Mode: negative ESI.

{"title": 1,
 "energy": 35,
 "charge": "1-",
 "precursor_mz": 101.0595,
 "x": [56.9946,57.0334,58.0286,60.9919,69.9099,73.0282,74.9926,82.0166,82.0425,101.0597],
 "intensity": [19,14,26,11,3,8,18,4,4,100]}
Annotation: By mass alone: 73.0282 C3H5O2-, 58.0286 C2H4NO-, 57.0334 C3H5O-. The spectrum may be mixed. Retention time: 1234 s.

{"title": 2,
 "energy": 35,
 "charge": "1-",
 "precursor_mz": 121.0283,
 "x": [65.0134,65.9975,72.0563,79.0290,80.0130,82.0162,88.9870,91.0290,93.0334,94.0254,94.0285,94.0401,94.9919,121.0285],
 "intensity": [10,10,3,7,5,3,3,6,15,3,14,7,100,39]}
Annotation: By mass alone: 93.0334 C6H5O-, 91.0290 C5H3N2-, 79.0290 C4H3N2-. The spectrum may be mixed. Retention time: 1235 s.

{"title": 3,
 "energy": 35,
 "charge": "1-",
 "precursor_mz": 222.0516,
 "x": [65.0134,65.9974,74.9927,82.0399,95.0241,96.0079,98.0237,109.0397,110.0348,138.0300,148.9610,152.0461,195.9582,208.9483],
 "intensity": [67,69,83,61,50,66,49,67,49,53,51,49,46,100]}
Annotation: By mass alone: 110.0348 C4H4N3O-, 109.0397 C5H5N2O-, 98.0237 C4H4NO2-, 96.0079 C4H2NO2-, 95.0241 C4H3N2O-, 82.0399 C3H4N3-. The spectrum may be mixed. Retention time: 1454 s.

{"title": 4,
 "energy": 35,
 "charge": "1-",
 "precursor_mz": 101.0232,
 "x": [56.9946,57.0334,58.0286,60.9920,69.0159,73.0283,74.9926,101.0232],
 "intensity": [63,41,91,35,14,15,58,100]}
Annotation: Ion formula probably C4H5O3-. The spectrum may be mixed. Retention time: 1268 s.

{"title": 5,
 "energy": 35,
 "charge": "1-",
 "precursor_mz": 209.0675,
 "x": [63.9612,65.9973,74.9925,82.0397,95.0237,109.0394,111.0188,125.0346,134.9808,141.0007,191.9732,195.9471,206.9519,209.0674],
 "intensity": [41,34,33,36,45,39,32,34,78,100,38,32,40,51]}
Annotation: By mass alone: 125.0346 C5H5N2O2-, 111.0188 C4H3N2O2-, 109.0394 C5H5N2O-, 95.0237 C4H3N2O-, 82.0397 C3H4N3-. Retention time: 1431 s.

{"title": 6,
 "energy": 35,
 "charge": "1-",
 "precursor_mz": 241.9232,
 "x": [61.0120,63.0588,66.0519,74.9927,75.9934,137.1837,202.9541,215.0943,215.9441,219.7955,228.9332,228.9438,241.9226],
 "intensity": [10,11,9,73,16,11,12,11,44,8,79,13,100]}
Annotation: Reads as inorganic or metal-containing ion. Confidence 0.80. Retention time: 1362 s.

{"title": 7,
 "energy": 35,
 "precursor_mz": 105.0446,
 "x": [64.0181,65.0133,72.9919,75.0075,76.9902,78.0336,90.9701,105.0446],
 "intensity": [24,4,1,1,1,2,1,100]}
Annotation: By mass alone: 78.0336 C5H4N-, 64.0181 C4H2N-. Retention time: 1450 s.

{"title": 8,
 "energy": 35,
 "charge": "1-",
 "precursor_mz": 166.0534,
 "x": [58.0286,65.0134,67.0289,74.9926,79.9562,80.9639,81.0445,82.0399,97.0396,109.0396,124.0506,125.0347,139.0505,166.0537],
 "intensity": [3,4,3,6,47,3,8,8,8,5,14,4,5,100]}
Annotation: Unknown. Retention time: 1275 s.

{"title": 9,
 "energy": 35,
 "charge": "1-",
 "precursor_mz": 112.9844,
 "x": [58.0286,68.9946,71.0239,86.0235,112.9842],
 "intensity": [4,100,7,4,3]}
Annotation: Mass differences fit CO2 to 68.9946. Retention time: 1336 s.

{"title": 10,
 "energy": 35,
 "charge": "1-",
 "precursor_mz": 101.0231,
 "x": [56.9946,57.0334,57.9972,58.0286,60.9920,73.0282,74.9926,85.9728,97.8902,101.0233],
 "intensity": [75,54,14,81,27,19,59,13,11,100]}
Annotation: Ion formula probably C4H5O3-. The spectrum may be mixed. Retention time: 1200 s.

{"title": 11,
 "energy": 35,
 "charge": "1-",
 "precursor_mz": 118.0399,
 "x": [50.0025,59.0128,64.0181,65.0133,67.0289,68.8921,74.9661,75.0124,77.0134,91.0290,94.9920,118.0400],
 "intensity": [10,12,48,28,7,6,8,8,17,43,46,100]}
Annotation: Mass differences fit HCN to 91.0290. By mass alone: 91.0290 C5H3N2-, 64.0181 C4H2N-. Retention time: 1226 s.

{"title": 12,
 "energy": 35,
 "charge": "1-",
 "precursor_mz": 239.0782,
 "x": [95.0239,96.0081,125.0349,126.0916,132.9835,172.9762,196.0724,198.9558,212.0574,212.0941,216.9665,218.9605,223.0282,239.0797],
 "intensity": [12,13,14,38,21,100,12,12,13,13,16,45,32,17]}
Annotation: Ion formula probably C9H11N4O4-. Another ion of the same compound would help confirm this. Retention time: 1497 s.

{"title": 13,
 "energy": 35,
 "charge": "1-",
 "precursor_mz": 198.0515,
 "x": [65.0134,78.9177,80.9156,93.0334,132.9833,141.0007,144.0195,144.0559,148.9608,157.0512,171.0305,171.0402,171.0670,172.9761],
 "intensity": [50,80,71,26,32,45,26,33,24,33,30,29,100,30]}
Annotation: Ion formula probably C7H8N3O4-. Another ion of the same compound would help confirm this. Retention time: 1492 s.

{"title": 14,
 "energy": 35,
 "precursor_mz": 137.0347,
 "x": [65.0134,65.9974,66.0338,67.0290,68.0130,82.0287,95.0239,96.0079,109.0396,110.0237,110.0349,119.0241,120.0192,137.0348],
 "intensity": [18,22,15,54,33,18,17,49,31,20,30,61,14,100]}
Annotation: The ion at 68.0130 would be the monomer if this is a proton-bound dimer. Mass differences fit HCN to 110.0237, CO to 109.0396, C2H2O to 95.0239. By mass alone: 110.0237 C5H4NO2-, 109.0396 C5H5N2O-, 96.0079 C4H2NO2-, 95.0239 C4H3N2O-, 82.0287 C4H4NO-, 68.0130 C3H2NO-, 67.0290 C3H3N2-, 66.0338 C4H4N-. Retention time: 1485 s.

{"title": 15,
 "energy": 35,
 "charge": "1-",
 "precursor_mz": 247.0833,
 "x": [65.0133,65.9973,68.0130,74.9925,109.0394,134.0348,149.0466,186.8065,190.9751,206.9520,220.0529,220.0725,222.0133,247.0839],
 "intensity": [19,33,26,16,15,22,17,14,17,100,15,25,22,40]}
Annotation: By mass alone: 109.0394 C5H5N2O-, 68.0130 C3H2NO-. Retention time: 1461 s.

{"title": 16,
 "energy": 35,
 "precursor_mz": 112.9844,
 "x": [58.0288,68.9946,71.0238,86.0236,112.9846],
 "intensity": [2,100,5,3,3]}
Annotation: Mass differences fit CO2 to 68.9946. Retention time: 1272 s.

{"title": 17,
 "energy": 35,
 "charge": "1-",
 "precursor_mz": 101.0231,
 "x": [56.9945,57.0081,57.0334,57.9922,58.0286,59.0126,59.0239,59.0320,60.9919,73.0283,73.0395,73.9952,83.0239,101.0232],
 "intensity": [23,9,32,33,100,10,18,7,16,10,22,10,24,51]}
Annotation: The ion is C4H5O3-. The spectrum may be mixed. Retention time: 1468 s.

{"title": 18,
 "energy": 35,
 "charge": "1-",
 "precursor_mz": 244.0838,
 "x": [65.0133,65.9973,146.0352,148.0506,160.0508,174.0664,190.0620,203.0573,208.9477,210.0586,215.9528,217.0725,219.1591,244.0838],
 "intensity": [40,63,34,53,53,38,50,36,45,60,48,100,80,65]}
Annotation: No confident match or formula. Retention time: 1493 s.

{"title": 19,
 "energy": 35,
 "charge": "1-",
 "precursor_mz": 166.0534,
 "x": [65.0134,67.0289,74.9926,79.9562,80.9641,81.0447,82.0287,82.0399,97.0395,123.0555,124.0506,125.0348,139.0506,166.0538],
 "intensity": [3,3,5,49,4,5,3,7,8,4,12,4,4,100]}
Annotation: No annotation. Retention time: 1216 s.

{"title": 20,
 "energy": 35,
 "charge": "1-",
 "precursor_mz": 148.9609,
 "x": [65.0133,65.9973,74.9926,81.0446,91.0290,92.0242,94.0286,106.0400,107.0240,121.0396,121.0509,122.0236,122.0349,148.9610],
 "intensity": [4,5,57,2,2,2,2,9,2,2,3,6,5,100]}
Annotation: Unassigned. The spectrum may be mixed. Retention time: 1482 s.

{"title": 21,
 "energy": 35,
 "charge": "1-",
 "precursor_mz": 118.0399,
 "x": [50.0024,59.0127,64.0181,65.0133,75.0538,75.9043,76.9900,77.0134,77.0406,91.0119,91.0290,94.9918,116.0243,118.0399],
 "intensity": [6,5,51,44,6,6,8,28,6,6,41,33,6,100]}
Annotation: Mass differences fit HCN to 91.0290. By mass alone: 91.0290 C5H3N2-, 64.0181 C4H2N-. Retention time: 1293 s.

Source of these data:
Mass spectrometer: Q Exactive
Preparation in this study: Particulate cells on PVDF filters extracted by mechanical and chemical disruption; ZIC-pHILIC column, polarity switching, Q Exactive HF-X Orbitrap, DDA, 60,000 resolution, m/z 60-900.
Sample: material: standard mix of compounds in water; run type: standard; method: HILIC negative mode DDA; sample source: Standards; chromatography: HILIC; SeQuant ZIC- pHILIC (150 x 2.1mm,5um)
Study: Homarine catabolism: Isotope-tracing metabolomics experiments for cruise RC104
Accession: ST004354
